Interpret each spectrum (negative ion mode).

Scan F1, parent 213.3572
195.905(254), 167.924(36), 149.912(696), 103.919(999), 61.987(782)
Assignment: Likely inorganic or metal-containing ion. Estimated probability 0.80. The spectrum may be mixed. Retention time: 196 s. Collision energy 30.

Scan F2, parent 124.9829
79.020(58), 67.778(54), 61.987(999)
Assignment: Likely inorganic or metal-containing ion. This scan alone may not settle the call. Estimated probability 0.78. Retention time: 197 s. Collision energy 30.

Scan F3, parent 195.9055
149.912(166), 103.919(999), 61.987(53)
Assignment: Likely inorganic or metal-containing ion. Estimated probability 0.80. Retention time: 199 s. Collision energy 30.

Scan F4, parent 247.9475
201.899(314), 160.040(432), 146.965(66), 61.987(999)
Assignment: Likely inorganic or metal-containing ion. Estimated probability 0.80. Retention time: 200 s. Collision energy 30.

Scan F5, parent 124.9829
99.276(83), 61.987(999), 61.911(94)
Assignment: Likely inorganic or metal-containing ion. This scan alone may not settle the call. Estimated probability 0.78. Retention time: 200 s. Collision energy 30.

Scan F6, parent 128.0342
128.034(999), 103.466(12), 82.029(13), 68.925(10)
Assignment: Neutral losses: CH2O2 to 82.029. The ion is C5H6NO3-. Retention time: 201 s. Collision energy 30.

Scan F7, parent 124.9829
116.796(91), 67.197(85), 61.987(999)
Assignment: Likely inorganic or metal-containing ion. This scan alone may not settle the call. Estimated probability 0.78. Retention time: 204 s. Collision energy 30.

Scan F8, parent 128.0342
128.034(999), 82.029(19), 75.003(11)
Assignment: Neutral losses: CH2O2 to 82.029. The ion is C5H6NO3-. This scan alone may not settle the call. Estimated probability 0.96. Retention time: 204 s. Collision energy 30.

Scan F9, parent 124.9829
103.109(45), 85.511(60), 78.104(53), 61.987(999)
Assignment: Likely inorganic or metal-containing ion. This scan alone may not settle the call. Estimated probability 0.78. Retention time: 207 s. Collision energy 30.

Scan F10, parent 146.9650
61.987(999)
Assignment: Likely inorganic or metal-containing ion. This scan alone may not settle the call. Estimated probability 0.60. Retention time: 209 s. Collision energy 30.

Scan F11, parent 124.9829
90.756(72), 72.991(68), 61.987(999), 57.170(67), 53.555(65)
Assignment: Likely inorganic or metal-containing ion. This scan alone may not settle the call. Estimated probability 0.78. Retention time: 211 s. Collision energy 30.

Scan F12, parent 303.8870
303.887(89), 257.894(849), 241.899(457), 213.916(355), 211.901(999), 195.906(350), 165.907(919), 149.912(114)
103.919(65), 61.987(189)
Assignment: Likely inorganic or metal-containing ion. Estimated probability 0.80. Retention time: 212 s. Collision energy 30.

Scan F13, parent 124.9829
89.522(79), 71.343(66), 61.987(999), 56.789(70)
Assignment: Likely inorganic or metal-containing ion. This scan alone may not settle the call. Estimated probability 0.77. Retention time: 214 s. Collision energy 30.

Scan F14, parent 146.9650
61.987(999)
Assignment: Likely inorganic or metal-containing ion. This scan alone may not settle the call. Estimated probability 0.72. Retention time: 216 s. Collision energy 30.

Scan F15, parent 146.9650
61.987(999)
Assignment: Likely inorganic or metal-containing ion. This scan alone may not settle the call. Estimated probability 0.70. Retention time: 219 s. Collision energy 30.

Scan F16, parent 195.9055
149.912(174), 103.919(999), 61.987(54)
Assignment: Likely inorganic or metal-containing ion. Estimated probability 0.80. Retention time: 220 s. Collision energy 30.

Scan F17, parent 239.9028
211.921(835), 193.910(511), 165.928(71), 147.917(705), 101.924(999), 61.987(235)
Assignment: Likely inorganic or metal-containing ion. Estimated probability 0.80. Retention time: 220 s. Collision energy 30.

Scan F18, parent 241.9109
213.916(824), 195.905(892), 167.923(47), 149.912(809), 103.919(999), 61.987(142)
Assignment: Likely inorganic or metal-containing ion. Estimated probability 0.80. The spectrum may be mixed. Retention time: 222 s. Collision energy 30.

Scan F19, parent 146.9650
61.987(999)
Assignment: Likely inorganic or metal-containing ion. This scan alone may not settle the call. Estimated probability 0.75. Retention time: 222 s. Collision energy 30.

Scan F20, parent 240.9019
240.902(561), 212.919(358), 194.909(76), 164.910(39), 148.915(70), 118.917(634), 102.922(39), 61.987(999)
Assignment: Likely inorganic or metal-containing ion. Estimated probability 0.80. Retention time: 224 s. Collision energy 30.

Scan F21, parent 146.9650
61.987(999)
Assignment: Likely inorganic or metal-containing ion. This scan alone may not settle the call. Estimated probability 0.74. Retention time: 226 s. Collision energy 30.

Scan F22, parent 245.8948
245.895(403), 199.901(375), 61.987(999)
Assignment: Likely inorganic or metal-containing ion. This scan alone may not settle the call. Estimated probability 0.78. Retention time: 227 s. Collision energy 30.

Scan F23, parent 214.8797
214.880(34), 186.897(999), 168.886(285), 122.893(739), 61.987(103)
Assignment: Likely inorganic or metal-containing ion. Estimated probability 0.80. Retention time: 229 s. Collision energy 30.

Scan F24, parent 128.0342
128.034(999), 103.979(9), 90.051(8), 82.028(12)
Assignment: Neutral losses: CH2O2 to 82.028. The ion is C5H6NO3-. This scan alone may not settle the call. Retention time: 229 s. Collision energy 30.

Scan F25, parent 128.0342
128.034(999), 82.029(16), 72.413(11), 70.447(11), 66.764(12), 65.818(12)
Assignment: Neutral losses: CH2O2 to 82.029. The ion is C5H6NO3-. This scan alone may not settle the call. Retention time: 233 s. Collision energy 30.

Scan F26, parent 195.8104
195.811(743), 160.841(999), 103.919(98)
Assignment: Likely inorganic or metal-containing ion. Estimated probability 0.80. Retention time: 241 s. Collision energy 30.

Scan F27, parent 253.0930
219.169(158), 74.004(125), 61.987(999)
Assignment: Ion formula probably C9H17O8-. This scan alone may not settle the call. Much of the strong signal is not assigned to this ion. Retention time: 242 s. Collision energy 30.

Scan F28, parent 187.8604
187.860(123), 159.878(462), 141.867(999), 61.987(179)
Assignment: Likely inorganic or metal-containing ion. Estimated probability 0.80. Retention time: 243 s. Collision energy 30.

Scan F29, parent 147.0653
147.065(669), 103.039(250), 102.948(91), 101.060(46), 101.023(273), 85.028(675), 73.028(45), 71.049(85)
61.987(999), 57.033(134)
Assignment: Neutral losses: C2H6O to 101.023. The ion is C6H11O4-. Estimated probability 1.00. Retention time: 244 s. Collision energy 30.

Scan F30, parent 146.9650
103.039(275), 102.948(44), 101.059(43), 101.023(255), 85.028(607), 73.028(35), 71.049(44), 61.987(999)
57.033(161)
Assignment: Likely inorganic or metal-containing ion. This scan alone may not settle the call. Estimated probability 0.65. The spectrum may be mixed. Retention time: 244 s. Collision energy 30.

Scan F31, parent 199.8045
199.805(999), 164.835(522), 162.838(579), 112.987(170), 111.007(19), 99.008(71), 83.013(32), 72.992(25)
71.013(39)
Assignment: Likely inorganic or metal-containing ion. Estimated probability 0.80. Retention time: 245 s. Collision energy 30.

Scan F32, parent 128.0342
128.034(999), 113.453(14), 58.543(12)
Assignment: The ion is C5H6NO3-. This scan alone may not settle the call. Retention time: 251 s. Collision energy 30.

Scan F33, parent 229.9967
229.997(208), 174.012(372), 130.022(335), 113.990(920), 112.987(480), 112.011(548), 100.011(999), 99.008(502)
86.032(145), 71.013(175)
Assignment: Small ions: 99.008 C4H3O3-, 71.013 C3H3O2-. Retention time: 253 s. Collision energy 30.

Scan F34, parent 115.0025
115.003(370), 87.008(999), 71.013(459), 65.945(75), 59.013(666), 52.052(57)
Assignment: Neutral losses: CO to 87.008, CO2 to 71.013. Small ions: 87.008 C3H3O3-, 71.013 C3H3O2-, 59.013 C2H3O2-. Retention time: 253 s. Collision energy 30.

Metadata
Source: Arabidopsis thaliana
Acquired on: Thermo Q Exactive HF hybrid Orbitrap
Sample: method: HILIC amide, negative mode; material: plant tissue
Dataset: Arabidopsis Nit1 knockout metabolomics
